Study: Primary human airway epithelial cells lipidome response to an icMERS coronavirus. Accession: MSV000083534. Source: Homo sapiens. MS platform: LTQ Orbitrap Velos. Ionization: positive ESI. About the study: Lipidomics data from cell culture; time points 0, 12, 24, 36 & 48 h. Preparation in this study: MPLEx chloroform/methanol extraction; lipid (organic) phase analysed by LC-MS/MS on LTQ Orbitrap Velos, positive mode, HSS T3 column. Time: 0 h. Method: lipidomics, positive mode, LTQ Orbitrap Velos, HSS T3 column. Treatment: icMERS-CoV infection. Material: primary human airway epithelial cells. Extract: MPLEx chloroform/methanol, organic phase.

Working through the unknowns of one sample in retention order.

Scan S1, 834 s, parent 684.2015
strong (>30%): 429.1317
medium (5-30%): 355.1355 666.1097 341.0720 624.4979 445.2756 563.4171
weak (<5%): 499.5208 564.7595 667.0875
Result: Likely siloxane background ion. This scan alone may not settle the call.

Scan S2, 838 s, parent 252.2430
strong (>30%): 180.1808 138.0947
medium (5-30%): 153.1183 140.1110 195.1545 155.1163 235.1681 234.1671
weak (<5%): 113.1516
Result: Ion formula C15H30N3+; adduct and structure open. This scan alone may not settle the call. Some main peaks are unassigned, so the spectrum may be mixed.

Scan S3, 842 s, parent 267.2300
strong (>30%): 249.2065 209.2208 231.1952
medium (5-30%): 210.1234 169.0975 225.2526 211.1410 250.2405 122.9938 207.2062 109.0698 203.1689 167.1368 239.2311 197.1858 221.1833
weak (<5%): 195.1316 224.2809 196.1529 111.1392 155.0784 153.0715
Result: Tentative composition C17H31O2+. This scan alone may not settle the call. Some main peaks are unassigned, so the spectrum may be mixed.

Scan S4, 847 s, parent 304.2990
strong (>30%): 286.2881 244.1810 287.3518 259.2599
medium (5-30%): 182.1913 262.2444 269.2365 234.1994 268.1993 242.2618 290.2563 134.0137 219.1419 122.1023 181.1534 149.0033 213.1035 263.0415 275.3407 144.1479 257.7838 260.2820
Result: Tentative composition C21H38N+. This scan alone may not settle the call.

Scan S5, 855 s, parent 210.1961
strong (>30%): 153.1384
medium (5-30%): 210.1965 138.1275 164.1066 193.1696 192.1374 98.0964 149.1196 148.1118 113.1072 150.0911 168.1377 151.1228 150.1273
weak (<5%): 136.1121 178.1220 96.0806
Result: Likely formula C12H23N3 ([M+H]+, ion C12H24N3+).
Peak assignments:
98.0964: C6H12N+
113.1072: C6H13N2+
138.1275: C9H16N+
150.1273: C10H16N+
151.1228: C9H15N2+
153.1384: C9H17N2+
193.1696: C12H21N2+
210.1965: precursor

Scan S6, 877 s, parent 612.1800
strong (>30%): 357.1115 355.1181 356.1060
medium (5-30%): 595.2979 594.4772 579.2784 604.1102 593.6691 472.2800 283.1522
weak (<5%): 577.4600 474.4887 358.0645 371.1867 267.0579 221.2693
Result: Likely siloxane background ion. This scan alone may not settle the call.

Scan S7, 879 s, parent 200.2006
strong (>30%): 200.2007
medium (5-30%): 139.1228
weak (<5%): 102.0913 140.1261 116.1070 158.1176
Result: Tentative composition C12H26NO+.

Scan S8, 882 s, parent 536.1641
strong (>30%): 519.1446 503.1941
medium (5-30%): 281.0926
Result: Likely siloxane background ion. This scan alone may not settle the call.

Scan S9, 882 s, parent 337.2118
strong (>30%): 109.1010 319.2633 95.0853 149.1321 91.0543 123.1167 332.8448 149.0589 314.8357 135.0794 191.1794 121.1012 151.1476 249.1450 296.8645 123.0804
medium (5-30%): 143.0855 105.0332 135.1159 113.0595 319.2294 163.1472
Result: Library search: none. No confident formula. Low-mass fragments fit 163.1472 C12H19+, 151.1476 C11H19+, 149.1321 C11H17+, 143.0855 C11H11+, 123.1167 C9H15+, 123.0804 C8H11O+, 121.1012 C9H13+, 113.0595 C6H9O2+, 109.1010 C8H13+, 95.0853 C7H11+, 91.0543 C7H7+. Commonly read as 91.0543 (benzyl or tropylium), though other structures fit.

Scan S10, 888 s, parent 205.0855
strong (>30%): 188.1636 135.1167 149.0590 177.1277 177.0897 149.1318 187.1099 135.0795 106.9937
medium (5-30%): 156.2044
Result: Tentative composition C12H13O3+. This spectrum alone may not be enough to confirm it.

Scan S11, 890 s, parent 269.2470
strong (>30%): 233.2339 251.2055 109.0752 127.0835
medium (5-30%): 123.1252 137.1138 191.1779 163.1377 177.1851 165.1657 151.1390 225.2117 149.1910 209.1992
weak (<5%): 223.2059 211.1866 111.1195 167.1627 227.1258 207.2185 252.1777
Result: Ion formula C17H33O2+; adduct and structure open. This scan alone may not settle the call. Some main peaks are unassigned, so the spectrum may be mixed.

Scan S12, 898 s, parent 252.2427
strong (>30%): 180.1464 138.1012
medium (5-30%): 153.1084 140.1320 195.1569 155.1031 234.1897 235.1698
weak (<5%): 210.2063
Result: Ion formula C15H30N3+; adduct and structure open. This scan alone may not settle the call. Some main peaks are unassigned, so the spectrum may be mixed.

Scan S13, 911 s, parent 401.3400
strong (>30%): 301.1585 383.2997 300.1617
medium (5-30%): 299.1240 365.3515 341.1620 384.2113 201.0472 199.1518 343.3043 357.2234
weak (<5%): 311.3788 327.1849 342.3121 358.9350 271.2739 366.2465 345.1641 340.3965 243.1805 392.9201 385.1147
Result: Tentative composition C27H45O2+. This scan alone may not settle the call. Some main peaks are unassigned, so the spectrum may be mixed.

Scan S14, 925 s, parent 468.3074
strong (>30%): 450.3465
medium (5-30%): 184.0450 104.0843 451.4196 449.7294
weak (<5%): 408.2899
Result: Tentative composition C22H47NO7P+. Some main peaks are unassigned, so the spectrum may be mixed.

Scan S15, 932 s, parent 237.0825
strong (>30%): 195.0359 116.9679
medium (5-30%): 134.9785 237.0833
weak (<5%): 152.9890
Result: Reads as calcium adduct ion (CaC8H21O3S+).
